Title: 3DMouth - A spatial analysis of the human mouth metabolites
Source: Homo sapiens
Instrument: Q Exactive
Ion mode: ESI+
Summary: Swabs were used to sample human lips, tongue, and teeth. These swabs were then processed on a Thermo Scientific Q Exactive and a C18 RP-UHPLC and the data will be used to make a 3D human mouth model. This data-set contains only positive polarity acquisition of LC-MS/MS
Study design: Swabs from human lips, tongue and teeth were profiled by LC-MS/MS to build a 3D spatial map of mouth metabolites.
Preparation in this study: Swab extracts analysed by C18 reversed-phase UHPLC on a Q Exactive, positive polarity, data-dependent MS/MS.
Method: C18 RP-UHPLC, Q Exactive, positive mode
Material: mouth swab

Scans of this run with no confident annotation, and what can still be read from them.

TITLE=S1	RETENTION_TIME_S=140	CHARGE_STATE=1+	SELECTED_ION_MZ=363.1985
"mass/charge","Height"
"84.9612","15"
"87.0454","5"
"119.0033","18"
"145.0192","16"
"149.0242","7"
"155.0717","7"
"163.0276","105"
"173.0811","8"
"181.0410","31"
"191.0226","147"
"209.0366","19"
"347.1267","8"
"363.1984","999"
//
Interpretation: Ion formula C15H32NaO8+; adduct and structure open. This ion alone may not settle the call.

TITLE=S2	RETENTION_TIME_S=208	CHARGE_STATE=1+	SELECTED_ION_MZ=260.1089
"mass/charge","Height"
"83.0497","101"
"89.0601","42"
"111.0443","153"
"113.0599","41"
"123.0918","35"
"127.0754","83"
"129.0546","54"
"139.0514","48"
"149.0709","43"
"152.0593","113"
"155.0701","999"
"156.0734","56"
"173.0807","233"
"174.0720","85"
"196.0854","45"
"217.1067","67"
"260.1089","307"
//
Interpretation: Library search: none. No confident formula. Fragments with one fitting formula: 83.0497 C5H7O+.

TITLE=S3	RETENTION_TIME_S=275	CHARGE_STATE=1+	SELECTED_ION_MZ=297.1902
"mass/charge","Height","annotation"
"87.0446","40",""
"89.0602","818","C4H9O2+"
"90.0636","51",""
"103.0757","999","C5H11O2+"
"104.0790","64",""
"107.0719","33",""
"109.1026","41",""
"123.0917","114",""
"133.0648","548","C9H9O+"
"133.0876","400",""
"134.0681","58",""
"147.1034","208",""
"149.0709","133",""
"177.1121","69","C8H17O4+"
"253.1687","30",""
"297.1902","51","C13H29O7+ (precursor)"
//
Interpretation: C13H29O7+; most likely C13H28O7 as [M+H]+. No structure assigned. This scan alone may not settle the call.
Candidates for C13H28O7 [M+H]+, with the chance of each: hexaethylene glycol monomethyl ether, COCCOCCOCCOCCOCCOCCO: 32% | none of these: 68%

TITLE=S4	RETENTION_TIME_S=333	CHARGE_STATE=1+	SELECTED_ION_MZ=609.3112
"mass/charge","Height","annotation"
"83.0505","98",""
"89.0602","139","C4H9O2+"
"100.0523","135",""
"101.0601","51","C5H9O2+"
"103.0757","48","C5H11O2+"
"111.0443","224","C6H7O2+"
"113.0601","36",""
"127.0756","63","C7H11O2+"
"129.0547","67","C6H9O3+"
"133.0858","65",""
"137.0598","40","C8H9O2+"
"155.0702","999",""
"156.0758","110",""
"173.0808","306",""
"199.0995","35",""
"208.1016","368",""
"217.1068","201","C10H17O5+"
"261.1331","93","C12H21O6+"
"316.1512","117","C15H24O7+•"
"316.6591","42",""
"389.1799","53","C18H29O9+"
"424.2008","68",""
"424.7037","36",""
"433.2055","40",""
//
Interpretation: Ion formula probably C28H49O14+.

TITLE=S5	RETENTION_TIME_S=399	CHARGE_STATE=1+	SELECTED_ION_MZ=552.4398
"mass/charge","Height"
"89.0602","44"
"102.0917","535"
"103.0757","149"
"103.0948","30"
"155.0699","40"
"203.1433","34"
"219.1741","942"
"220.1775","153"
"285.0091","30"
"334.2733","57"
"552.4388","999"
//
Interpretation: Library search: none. No confident formula. Fragments with one fitting formula: 103.0757 C5H11O2+, 102.0917 C5H12NO+.
